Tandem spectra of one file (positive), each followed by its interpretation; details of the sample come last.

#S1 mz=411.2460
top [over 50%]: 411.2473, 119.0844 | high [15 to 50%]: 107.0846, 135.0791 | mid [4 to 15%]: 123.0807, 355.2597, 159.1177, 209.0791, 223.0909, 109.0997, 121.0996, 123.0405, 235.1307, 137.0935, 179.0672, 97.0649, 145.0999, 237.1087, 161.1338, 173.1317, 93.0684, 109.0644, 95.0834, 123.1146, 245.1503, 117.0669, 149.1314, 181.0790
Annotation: Tentative composition C24H36NaO4+. This ion alone may not settle the call. Estimated probability 0.64. RT 347 s.
Peaks:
- 97.0649 = C6H9O+
- 107.0846 = C8H11+
- 109.0644 = C7H9O+
- 119.0844 = C9H11+
- 135.0791 = C9H11O+
- 145.0999 = C11H13+
- 149.1314 = C11H17+
- 173.1317 = C13H17+
- 223.0909 = C10H16NaO4+
- 411.2473 = precursor

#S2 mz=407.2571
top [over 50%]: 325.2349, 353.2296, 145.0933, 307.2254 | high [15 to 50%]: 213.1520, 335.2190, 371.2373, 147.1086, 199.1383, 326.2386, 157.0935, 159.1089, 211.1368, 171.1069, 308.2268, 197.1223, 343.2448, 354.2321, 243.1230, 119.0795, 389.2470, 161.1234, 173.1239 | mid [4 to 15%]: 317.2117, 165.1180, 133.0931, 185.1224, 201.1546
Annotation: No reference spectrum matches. Formula: undetermined. Losses from the precursor: H2O to 389.2470, 2 H2O to 371.2373. RT 302 s.

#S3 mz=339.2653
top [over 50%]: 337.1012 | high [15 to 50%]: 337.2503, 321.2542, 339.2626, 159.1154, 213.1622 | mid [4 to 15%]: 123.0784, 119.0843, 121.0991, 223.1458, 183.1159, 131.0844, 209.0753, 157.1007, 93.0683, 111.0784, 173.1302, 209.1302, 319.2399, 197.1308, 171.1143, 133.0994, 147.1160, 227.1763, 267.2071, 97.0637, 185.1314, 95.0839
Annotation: Tentative composition C24H35O+. Estimated probability 0.67. RT 358 s.
Peaks:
- 93.0683 = C7H9+
- 95.0839 = C7H11+
- 97.0637 = C6H9O+
- 111.0784 = C7H11O+
- 119.0843 = C9H11+
- 121.0991 = C9H13+
- 131.0844 = C10H11+
- 133.0994 = C10H13+
- 147.1160 = C11H15+
- 157.1007 = C12H13+
- 159.1154 = C12H15+
- 171.1143 = C13H15+
- 173.1302 = C13H17+
- 183.1159 = C14H15+
- 185.1314 = C14H17+
- 197.1308 = C15H17+
- 209.1302 = C16H17+
- 213.1622 = C16H21+
- 223.1458 = C17H19+
- 227.1763 = C17H23+
- 267.2071 = C20H27+ (loss of C4H8O)
- 321.2542 = C24H33+ (loss of H2O)
- 339.2626 = precursor

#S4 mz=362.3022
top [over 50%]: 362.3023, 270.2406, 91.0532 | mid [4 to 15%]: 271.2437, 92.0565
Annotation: Tentatively C[N+](C)(CCCCCCCCCCCCCC(=O)O)Cc1ccccc1 or a related isomer (C23H40NO2, [M]+). Estimated probability 0.60. RT 320 s.
Peaks:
- 91.0532 = C7H7+
- 270.2406 = C16H32NO2+ (loss of C7H8)
- 362.3023 = precursor
Structure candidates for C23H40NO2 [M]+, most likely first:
- C[N+](C)(CCCCCCCCCCCCCC(=O)O)Cc1ccccc1: 0.60
- Benzyl-(1-ethoxycarbonyl-undecyl)-dimethyl-ammonium, CCCCCCCCCCC(C(=O)OCC)[N+](C)(C)Cc1ccccc1: 0.03
- other: 0.37

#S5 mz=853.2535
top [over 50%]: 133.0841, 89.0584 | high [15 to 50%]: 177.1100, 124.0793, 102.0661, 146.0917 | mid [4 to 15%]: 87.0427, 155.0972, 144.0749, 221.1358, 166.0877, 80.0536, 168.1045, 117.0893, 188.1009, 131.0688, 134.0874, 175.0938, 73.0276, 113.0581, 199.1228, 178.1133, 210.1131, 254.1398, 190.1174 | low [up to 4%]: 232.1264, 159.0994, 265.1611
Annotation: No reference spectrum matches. Formula: undetermined. Small ions: 89.0584 C4H9O2+, 87.0427 C4H7O2+, 73.0276 C3H5O2+. RT 299 s.

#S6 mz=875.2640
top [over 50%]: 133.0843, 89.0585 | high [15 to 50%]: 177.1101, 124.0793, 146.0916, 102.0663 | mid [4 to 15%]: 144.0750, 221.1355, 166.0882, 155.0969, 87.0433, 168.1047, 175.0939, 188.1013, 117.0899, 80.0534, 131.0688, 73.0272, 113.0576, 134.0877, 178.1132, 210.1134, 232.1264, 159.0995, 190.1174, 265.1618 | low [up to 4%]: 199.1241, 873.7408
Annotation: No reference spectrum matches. Formula: undetermined. Small ions: 89.0585 C4H9O2+, 87.0433 C4H7O2+, 73.0272 C3H5O2+. RT 299 s.

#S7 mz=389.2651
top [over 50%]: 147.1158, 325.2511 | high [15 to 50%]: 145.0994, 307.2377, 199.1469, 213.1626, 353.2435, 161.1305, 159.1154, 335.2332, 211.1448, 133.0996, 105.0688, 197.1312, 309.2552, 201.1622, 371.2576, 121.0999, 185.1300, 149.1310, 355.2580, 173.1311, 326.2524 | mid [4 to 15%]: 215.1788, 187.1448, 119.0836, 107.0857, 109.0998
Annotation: The ion is C24H37O4+. Class: Steroids and steroid derivatives. This scan alone may not settle the call. Estimated probability 0.95. RT 349 s.
Peaks:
- 105.0688 = C8H9+
- 107.0857 = C8H11+
- 109.0998 = C8H13+
- 119.0836 = C9H11+
- 121.0999 = C9H13+
- 133.0996 = C10H13+
- 145.0994 = C11H13+
- 147.1158 = C11H15+
- 149.1310 = C11H17+
- 159.1154 = C12H15+
- 161.1305 = C12H17+
- 173.1311 = C13H17+
- 185.1300 = C14H17+
- 187.1448 = C14H19+
- 197.1312 = C15H17+
- 199.1469 = C15H19+
- 201.1622 = C15H21+
- 211.1448 = C16H19+
- 213.1626 = C16H21+
- 215.1788 = C16H23+
- 307.2377 = C23H31+ (loss of CH6O4)
- 309.2552 = C23H33+ (loss of CH4O4)
- 325.2511 = C23H33O+ (loss of CH2O2 + H2O)
- 335.2332 = C24H31O+ (loss of 3 H2O)
- 353.2435 = C24H33O2+ (loss of 2 H2O)
- 371.2576 = C24H35O3+ (loss of H2O)

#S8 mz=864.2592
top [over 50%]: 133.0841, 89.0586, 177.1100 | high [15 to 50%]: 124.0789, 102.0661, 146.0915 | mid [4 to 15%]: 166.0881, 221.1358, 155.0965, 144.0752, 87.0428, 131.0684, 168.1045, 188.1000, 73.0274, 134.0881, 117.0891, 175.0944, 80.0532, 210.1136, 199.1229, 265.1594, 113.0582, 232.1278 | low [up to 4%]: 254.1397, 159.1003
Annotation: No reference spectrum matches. Formula: undetermined. Small ions: 89.0586 C4H9O2+, 87.0428 C4H7O2+, 73.0274 C3H5O2+. RT 299 s.

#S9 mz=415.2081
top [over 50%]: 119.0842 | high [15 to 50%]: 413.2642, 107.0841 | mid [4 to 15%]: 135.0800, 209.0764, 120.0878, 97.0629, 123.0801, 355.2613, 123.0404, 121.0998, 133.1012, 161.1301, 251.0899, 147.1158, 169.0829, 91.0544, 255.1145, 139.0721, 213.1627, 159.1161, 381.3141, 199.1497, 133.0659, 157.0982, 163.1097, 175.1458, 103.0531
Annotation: Ion C22H32NaO6+, likely [M+Na]+ of C22H32O6; structure open. Estimated probability 0.76. RT 348 s.
Peaks:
- 91.0544 = C7H7+
- 103.0531 = C8H7+
- 119.0842 = C9H11+
- 121.0998 = C9H13+
- 133.1012 = C10H13+
- 135.0800 = C9H11O+
- 139.0721 = C6H12NaO2+
- 147.1158 = C11H15+
- 159.1161 = C12H15+
- 209.0764 = C9H14NaO4+
- 213.1627 = C16H21+

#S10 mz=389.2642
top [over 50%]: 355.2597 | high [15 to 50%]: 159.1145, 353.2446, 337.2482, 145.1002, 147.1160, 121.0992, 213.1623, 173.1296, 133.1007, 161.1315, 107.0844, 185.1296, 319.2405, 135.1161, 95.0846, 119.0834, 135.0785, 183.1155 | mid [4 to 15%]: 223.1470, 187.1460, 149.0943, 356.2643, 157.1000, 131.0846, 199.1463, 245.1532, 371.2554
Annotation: The ion is C24H37O4+. Class: Steroids and steroid derivatives. Estimated probability 1.00. RT 312 s.
Peaks:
- 95.0846 = C7H11+
- 107.0844 = C8H11+
- 119.0834 = C9H11+
- 121.0992 = C9H13+
- 131.0846 = C10H11+
- 133.1007 = C10H13+
- 135.0785 = C9H11O+
- 135.1161 = C10H15+
- 145.1002 = C11H13+
- 147.1160 = C11H15+
- 149.0943 = C10H13O+
- 157.1000 = C12H13+
- 159.1145 = C12H15+
- 161.1315 = C12H17+
- 173.1296 = C13H17+
- 183.1155 = C14H15+
- 185.1296 = C14H17+
- 187.1460 = C14H19+
- 199.1463 = C15H19+
- 213.1623 = C16H21+
- 245.1532 = C16H21O2+
- 353.2446 = C24H33O2+ (loss of 2 H2O)
- 371.2554 = C24H35O3+ (loss of H2O)

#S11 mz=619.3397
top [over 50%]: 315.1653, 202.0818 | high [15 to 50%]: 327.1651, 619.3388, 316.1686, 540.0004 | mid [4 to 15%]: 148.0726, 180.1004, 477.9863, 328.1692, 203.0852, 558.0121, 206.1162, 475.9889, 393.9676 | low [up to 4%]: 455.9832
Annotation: [M+Na]+ of C33H48N4O6, probably Stercobilinogen, CCC1C(=O)NC(Cc2[nH]c(Cc3[nH]c(CC4NC(=O)C(C)C4CC)c(C)c3CCC(=O)O)c(CCC(=O)O)c2C)C1C. Estimated probability 0.71. RT 326 s.
Peaks:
- 148.0726 = C7H11NNaO+
- 180.1004 = C10H14NO2+
- 206.1162 = C12H16NO2+
- 619.3388 = precursor
Structure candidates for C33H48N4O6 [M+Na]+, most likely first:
- Stercobilinogen, CCC1C(=O)NC(Cc2[nH]c(Cc3[nH]c(CC4NC(=O)C(C)C4CC)c(C)c3CCC(=O)O)c(CCC(=O)O)c2C)C1C: 0.71
- other: 0.29

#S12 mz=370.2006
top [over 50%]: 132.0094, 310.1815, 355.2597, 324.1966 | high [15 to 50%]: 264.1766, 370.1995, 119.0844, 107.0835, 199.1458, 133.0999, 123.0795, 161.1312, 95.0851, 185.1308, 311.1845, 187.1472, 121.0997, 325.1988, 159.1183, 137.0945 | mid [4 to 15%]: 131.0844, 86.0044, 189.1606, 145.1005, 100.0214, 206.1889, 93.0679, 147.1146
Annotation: Tentative composition C22H28NO4+. This scan alone may not settle the call. Estimated probability 0.75. RT 317 s.
Peaks:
- 93.0679 = C7H9+
- 95.0851 = C7H11+
- 107.0835 = C8H11+
- 119.0844 = C9H11+
- 121.0997 = C9H13+
- 131.0844 = C10H11+
- 133.0999 = C10H13+
- 137.0945 = C9H13O+
- 145.1005 = C11H13+
- 147.1146 = C11H15+
- 161.1312 = C12H17+
- 185.1308 = C14H17+
- 187.1472 = C14H19+
- 189.1606 = C14H21+
- 199.1458 = C15H19+
- 206.1889 = C14H24N+
- 324.1966 = C21H26NO2+ (loss of CH2O2)
- 370.1995 = precursor

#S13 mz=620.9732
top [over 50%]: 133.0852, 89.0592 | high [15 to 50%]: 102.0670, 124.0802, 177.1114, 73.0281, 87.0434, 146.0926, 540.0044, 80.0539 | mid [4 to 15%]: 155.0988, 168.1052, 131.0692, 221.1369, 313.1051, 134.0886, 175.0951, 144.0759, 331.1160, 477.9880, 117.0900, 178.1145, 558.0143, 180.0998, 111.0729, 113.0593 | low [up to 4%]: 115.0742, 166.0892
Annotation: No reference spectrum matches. Formula: undetermined. Small ions: 89.0592 C4H9O2+, 87.0434 C4H7O2+, 73.0281 C3H5O2+. RT 298 s.

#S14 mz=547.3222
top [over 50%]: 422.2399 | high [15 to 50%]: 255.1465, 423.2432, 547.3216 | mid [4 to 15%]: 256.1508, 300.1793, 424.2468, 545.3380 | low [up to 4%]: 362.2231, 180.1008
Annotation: Ion C32H43N4O4+, likely [M+H]+ of C32H42N4O4; structure open. Class: Tetrapyrroles and derivatives. Estimated probability 0.78. RT 317 s.
Peaks:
- 255.1465 = C16H19N2O+
- 547.3216 = precursor

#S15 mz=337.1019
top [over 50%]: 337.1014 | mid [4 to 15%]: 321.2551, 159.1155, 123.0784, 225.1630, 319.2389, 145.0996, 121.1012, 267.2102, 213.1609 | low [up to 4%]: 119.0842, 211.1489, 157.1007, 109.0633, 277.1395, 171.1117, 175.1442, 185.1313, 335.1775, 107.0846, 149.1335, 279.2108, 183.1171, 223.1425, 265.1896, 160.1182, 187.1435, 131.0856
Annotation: Tentative composition C18H18NaO5+. This scan alone may not settle the call. RT 359 s.

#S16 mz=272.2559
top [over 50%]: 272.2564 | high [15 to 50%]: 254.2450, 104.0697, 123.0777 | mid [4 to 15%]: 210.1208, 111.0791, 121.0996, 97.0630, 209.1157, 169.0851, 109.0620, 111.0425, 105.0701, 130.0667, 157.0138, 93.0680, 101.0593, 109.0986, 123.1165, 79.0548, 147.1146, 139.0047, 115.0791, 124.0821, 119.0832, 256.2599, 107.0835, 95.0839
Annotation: Tentative composition C16H34NO2+. Estimated probability 0.79. RT 330 s.
Peaks:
- 79.0548 = C6H7+
- 93.0680 = C7H9+
- 95.0839 = C7H11+
- 97.0630 = C6H9O+
- 101.0593 = C5H9O2+
- 104.0697 = C4H10NO2+
- 105.0701 = C8H9+
- 107.0835 = C8H11+
- 109.0986 = C8H13+
- 111.0791 = C7H11O+
- 119.0832 = C9H11+
- 121.0996 = C9H13+
- 123.1165 = C9H15+
- 147.1146 = C11H15+
- 254.2450 = C16H32NO+ (loss of H2O)
- 272.2564 = precursor

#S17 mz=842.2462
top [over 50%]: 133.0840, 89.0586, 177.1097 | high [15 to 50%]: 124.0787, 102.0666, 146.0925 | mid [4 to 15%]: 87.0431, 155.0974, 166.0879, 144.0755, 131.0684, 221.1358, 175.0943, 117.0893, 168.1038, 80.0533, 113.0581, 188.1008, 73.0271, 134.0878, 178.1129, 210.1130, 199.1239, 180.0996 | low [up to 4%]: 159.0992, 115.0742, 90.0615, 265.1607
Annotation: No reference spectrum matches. Formula: undetermined. Small ions: 89.0586 C4H9O2+, 87.0431 C4H7O2+, 73.0271 C3H5O2+. RT 300 s.

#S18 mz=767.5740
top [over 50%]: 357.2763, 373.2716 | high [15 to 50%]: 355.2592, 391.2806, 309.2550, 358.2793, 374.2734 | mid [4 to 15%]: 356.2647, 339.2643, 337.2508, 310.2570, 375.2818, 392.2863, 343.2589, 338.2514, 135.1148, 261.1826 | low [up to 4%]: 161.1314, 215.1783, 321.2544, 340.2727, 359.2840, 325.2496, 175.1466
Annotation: Tentatively CC(CCC(=O)OC1CCC2(C)C(C1)CC(O)C1C2CCC2(C)C(C(C)CCC(=O)O)CCC12)C1CCC2C3C(O)CC4CC(O)CCC4(C)C3CCC12C or a related isomer (C48H78O7, [M+H]+). Class: Steroids and steroid derivatives. Estimated probability 0.52. RT 339 s.
Peaks:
- 135.1148 = C10H15+
- 261.1826 = C17H25O2+
- 309.2550 = C23H33+
- 337.2508 = C24H33O+
- 339.2643 = C24H35O+
- 343.2589 = C23H35O2+
- 355.2592 = C24H35O2+
- 357.2763 = C24H37O2+
- 373.2716 = C24H37O3+
- 391.2806 = C24H39O4+
Structure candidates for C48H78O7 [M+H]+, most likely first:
- CC(CCC(=O)OC1CCC2(C)C(CCC3C2CC(O)C2(C)C(C(C)CCC(=O)O)CCC32)C1)C1CCC2C3CCC4CC(O)CCC4(C)C3CC(O)C12C: 0.10
- CC(CCC(=O)OC1CCC2(C)C(C1)CC(O)C1C2CCC2(C)C(C(C)CCC(=O)O)CCC12)C1CCC2C3C(O)CC4CC(O)CCC4(C)C3CCC12C: 0.10
- CC(CCC(=O)O)C1CCC2C3C(O)CC4CC(OC(=O)CCC(C)C5CCC6C7CCC8CC(O)CCC8(C)C7CC(O)C56C)CCC4(C)C3CCC12C: 0.04
- CC(CCC(=O)OC1CCC2(C)C(CCC3C2CC(O)C2(C)C(C(C)CCC(=O)O)CCC32)C1)C1CCC2C3C(O)CC4CC(O)CCC4(C)C3CCC12C: 0.03
- other: 0.73

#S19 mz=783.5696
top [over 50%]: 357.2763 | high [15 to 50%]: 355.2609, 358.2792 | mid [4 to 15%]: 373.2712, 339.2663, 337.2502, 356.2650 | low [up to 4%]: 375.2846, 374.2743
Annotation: Tentatively CC(CCC(=O)O)C1CCC2C3C(O)CC4CC(OC(=O)CCC(C)C5CCC6C7C(O)CC8CC(O)CCC8(C)C7CC(O)C56C)CCC4(C)C3CCC12C or a related isomer (C48H78O8, [M+H]+). Estimated probability 0.52. RT 359 s.
Peaks:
- 337.2502 = C24H33O+
- 339.2663 = C24H35O+
- 355.2609 = C24H35O2+
- 357.2763 = C24H37O2+
- 373.2712 = C24H37O3+
Structure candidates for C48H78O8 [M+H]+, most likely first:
- CC(CCC(=O)O)C1CCC2C3C(O)CC4CC(OC(=O)CCC(C)C5CCC6C7C(O)CC8CC(O)CCC8(C)C7CC(O)C56C)CCC4(C)C3CCC12C: 0.21
- CC(CCC(=O)OC1CCC2(C)C(C1)CC(O)C1C2CC(O)C2(C)C(C(C)CCC(=O)O)CCC12)C1CCC2C3CCC4CC(O)CCC4(C)C3CC(O)C12C: 0.10
- CC(CCC(=O)OC1CCC2(C)C(C1)CC(O)C1C2CC(O)C2(C)C(C(C)CCC(=O)O)CCC12)C1CCC2C3C(O)CC4CC(O)CCC4(C)C3CCC12C: 0.07
- other: 0.62

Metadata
Organism or sample type: Homo sapiens
Mass spectrometer: maXis
Preparation in this study: Dry fecal swabs extracted with 90% ethanol, resuspended in 50% methanol; internal standards sulfonamides; C18 reverse-phase UHPLC, Bruker maXis Impact HD, positive ESI.
Material: feces (swab extract)
Extract: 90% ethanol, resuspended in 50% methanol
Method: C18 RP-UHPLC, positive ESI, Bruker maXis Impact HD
Study: feeding study
Accession: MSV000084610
